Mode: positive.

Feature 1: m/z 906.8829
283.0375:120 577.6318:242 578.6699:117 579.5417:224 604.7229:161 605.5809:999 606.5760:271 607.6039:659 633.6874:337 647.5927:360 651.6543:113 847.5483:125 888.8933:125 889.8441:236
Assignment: Ion formula probably C58H116NO5+. This scan alone may not settle the call. Eluted at 74.3 min.

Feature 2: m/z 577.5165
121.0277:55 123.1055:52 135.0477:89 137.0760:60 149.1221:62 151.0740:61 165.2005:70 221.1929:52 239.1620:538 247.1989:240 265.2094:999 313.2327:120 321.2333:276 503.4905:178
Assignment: Ion formula probably C37H69O4+. This scan alone may not settle the call. Eluted at 74.4 min.

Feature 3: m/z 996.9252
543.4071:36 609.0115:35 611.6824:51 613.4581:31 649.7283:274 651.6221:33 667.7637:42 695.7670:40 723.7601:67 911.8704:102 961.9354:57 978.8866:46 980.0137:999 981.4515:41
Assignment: Ion formula probably C65H122NO5+. This ion alone may not settle the call. Some main peaks are unassigned, so the spectrum may be mixed. Eluted at 74.4 min.

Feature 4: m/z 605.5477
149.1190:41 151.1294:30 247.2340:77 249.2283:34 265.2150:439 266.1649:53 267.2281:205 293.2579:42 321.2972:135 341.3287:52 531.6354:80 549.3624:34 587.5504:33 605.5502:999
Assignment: The ion is C39H73O4+. This scan alone may not settle the call. Eluted at 74.5 min.

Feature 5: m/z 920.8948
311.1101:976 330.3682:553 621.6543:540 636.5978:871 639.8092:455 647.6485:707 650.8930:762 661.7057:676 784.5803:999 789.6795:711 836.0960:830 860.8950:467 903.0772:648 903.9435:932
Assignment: Ion formula probably C59H118NO5+. This scan alone may not settle the call. Eluted at 74.5 min.

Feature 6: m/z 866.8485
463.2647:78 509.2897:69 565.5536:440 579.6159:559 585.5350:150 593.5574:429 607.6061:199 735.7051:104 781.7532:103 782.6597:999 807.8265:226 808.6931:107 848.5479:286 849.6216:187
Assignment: Ion formula probably C55H112NO5+. This scan alone may not settle the call. Eluted at 74.6 min.

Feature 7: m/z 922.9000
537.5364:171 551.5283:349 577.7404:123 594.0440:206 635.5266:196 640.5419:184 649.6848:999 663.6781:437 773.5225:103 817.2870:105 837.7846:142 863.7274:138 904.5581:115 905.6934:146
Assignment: Ion formula probably C59H118NO5+. The selected precursor is its M+2 isotope peak. Eluted at 74.7 min.

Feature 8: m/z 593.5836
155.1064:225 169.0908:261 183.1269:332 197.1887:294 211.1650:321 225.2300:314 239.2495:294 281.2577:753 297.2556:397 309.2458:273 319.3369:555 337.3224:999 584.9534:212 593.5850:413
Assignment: Ion formula probably C39H77O3+. This scan alone may not settle the call. Some main peaks are unassigned, so the spectrum may be mixed. Eluted at 74.9 min.

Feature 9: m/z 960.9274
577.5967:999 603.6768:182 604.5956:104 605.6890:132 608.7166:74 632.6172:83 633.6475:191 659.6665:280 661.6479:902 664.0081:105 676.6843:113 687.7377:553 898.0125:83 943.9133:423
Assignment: Ion formula probably C62H122NO5+. Eluted at 74.9 min.

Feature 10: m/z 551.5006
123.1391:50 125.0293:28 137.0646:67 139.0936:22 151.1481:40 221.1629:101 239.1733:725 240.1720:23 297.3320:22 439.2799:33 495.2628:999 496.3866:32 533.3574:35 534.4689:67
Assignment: The ion is C35H67O4+. This scan alone may not settle the call. Eluted at 74.9 min.

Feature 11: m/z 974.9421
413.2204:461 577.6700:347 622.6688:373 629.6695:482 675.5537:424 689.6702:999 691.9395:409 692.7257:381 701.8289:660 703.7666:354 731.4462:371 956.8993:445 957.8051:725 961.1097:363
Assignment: Ion formula probably C63H124NO5+. This scan alone may not settle the call. Eluted at 75.2 min.

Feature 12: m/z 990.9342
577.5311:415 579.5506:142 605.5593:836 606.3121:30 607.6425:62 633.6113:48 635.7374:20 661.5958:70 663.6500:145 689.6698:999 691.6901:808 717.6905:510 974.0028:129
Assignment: Ion formula probably C63H124NO6+. This scan alone may not settle the call. Eluted at 75.2 min.

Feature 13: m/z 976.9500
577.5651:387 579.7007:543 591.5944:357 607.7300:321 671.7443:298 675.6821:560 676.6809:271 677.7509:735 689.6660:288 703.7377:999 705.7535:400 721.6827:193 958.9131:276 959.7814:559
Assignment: Ion formula probably C63H124NO5+. The selected precursor is its M+2 isotope peak. Eluted at 75.3 min.

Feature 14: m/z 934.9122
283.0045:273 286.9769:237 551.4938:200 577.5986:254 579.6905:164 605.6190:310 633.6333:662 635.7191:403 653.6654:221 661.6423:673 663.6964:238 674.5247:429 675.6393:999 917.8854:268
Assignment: Ion formula probably C60H120NO5+. Eluted at 75.4 min.

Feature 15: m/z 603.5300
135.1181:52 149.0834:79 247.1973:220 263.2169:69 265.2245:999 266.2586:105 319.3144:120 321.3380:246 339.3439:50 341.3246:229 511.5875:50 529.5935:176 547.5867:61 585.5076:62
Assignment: Ion formula probably C39H71O4+. This scan alone may not settle the call. Some main peaks are unassigned, so the spectrum may be mixed. Eluted at 75.5 min.

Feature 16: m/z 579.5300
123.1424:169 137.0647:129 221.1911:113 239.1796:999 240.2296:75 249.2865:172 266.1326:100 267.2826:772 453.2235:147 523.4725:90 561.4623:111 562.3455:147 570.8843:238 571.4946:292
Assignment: The ion is C37H71O4+. This scan alone may not settle the call. Eluted at 75.5 min.

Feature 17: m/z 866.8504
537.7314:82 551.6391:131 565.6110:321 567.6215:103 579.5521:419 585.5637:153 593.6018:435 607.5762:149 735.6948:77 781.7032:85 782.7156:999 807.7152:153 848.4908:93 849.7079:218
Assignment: Ion formula probably C55H112NO5+. This scan alone may not settle the call. Some main peaks are unassigned, so the spectrum may be mixed. Eluted at 75.5 min.

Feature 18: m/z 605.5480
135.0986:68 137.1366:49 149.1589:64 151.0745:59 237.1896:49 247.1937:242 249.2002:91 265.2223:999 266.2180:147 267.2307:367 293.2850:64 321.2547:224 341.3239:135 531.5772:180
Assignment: The ion is C39H73O4+. This scan alone may not settle the call. Eluted at 75.6 min.

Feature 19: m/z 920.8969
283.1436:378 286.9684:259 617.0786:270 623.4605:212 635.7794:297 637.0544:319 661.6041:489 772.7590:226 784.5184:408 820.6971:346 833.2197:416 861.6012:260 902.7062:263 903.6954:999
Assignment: Ion formula probably C59H118NO5+. This scan alone may not settle the call. Eluted at 75.6 min.

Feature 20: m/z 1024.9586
639.3610:53 672.0269:50 677.7908:459 696.3278:52 705.8400:47 723.5782:46 739.7484:47[C48H99O4+] 742.5610:48 940.1466:155 964.6331:48 966.7513:44 1006.9476:123[C67H124NO4+] 1007.9331:999[C67H123O5+] 1008.5642:163
Assignment: Ion formula probably C67H126NO5+. Estimated probability 0.74. Eluted at 75.7 min.
Structure candidates for C67H125NO5 [M+H]+, most likely first: CCCC=CCC=CCC=CCCCCCCCC(=O)OCCCCCCCCCCCCCCCCCCCCCCCCCCCCCC(=O)NC(CO)C(O)C=CCCCCCCCCCCCCC: 0.15; CCCC=CCC=CCCCCCCCC(=O)OCCCCCCCCCCCCCCC=CCCCCCCCCCCCCCCC(=O)NC(CO)C(O)C=CCCCCCCCCCCCCCCC: 0.04; CCCC=CCC=CCCCCCCCC(=O)OCCCCCCCCCCCCCCC=CCCCCCCCCCCCCCC(=O)NC(CO)C(O)C=CCCCCCCCCCCCCCCCC: 0.04; CCCC=CCC=CCCCCCCCC(=O)OCCCCCCCCCCCCCCC=CCCCCCCCCCCCCC(=O)NC(CO)C(O)C=CCCCCCCCCCCCCCCCCC: 0.04; CCCC=CCC=CCCCCCCCC(=O)OCCCCCCCCCCCCCCC=CCCCCCCCCCCCCCCCC(=O)NC(CO)C(O)C=CCCCCCCCCCCCCCC: 0.03; something else: 0.70

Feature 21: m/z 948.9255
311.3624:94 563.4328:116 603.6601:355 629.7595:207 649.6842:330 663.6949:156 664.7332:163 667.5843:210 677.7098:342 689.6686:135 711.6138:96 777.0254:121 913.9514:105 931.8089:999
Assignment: Ion formula probably C61H122NO5+. This scan alone may not settle the call. Eluted at 75.7 min.

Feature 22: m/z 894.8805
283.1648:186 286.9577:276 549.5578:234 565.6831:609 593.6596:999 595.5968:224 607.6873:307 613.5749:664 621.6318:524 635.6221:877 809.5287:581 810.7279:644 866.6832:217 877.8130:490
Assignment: Ion formula probably C57H116NO5+. Eluted at 75.8 min.

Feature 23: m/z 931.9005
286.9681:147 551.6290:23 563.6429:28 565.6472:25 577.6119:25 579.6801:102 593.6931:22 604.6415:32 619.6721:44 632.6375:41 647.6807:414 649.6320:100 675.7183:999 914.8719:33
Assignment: Ion formula probably C61H119O5+. This scan alone may not settle the call. Eluted at 75.9 min.

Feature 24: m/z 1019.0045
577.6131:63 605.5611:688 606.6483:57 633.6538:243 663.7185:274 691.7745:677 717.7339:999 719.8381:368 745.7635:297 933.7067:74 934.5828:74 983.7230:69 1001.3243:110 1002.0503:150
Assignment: Ion formula probably C66H132NO5+. This scan alone may not settle the call. Eluted at 76.0 min.

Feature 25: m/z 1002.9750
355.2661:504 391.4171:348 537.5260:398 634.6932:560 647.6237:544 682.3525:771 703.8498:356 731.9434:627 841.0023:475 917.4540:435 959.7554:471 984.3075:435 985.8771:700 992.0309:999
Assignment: Ion formula probably C65H128NO5+. This scan alone may not settle the call. Eluted at 76.3 min.

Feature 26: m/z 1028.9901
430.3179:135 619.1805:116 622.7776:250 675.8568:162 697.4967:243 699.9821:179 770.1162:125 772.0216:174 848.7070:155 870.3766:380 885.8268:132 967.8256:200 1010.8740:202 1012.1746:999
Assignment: Ion formula probably C67H130NO5+. This scan alone may not settle the call. Some main peaks are unassigned, so the spectrum may be mixed. Eluted at 76.3 min.

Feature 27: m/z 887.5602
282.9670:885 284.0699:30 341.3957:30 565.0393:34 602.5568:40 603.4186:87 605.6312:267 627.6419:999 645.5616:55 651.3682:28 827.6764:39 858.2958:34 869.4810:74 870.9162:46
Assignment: The ion is C45H85NaO13P+. This scan alone may not settle the call. Eluted at 76.4 min.

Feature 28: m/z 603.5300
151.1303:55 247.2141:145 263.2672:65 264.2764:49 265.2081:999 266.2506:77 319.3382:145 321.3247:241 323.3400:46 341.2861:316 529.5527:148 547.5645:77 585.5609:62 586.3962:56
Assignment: The ion is C39H71O4+. This scan alone may not settle the call. Some main peaks are unassigned, so the spectrum may be mixed. Eluted at 76.5 min.

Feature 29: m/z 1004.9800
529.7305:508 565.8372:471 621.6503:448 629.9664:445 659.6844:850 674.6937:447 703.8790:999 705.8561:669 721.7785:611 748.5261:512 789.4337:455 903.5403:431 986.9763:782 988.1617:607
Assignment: Ion formula probably C65H128NO5+. The selected precursor is its M+2 isotope peak. Eluted at 76.5 min.

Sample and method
Organism or sample type: Homo sapiens
Instrument: LTQ Orbitrap Velos
Preparation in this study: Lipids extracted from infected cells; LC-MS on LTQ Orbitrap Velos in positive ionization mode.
Run details: strain: 2B4; material: cells; treatment: icSARS-CoV delta ORF6 mutant infection; method: lipidomics, positive ionization, LTQ Orbitrap Velos; time: 72 h post-infection; dose: MOI 5
Data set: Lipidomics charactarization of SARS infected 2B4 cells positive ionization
Tags: proteomics
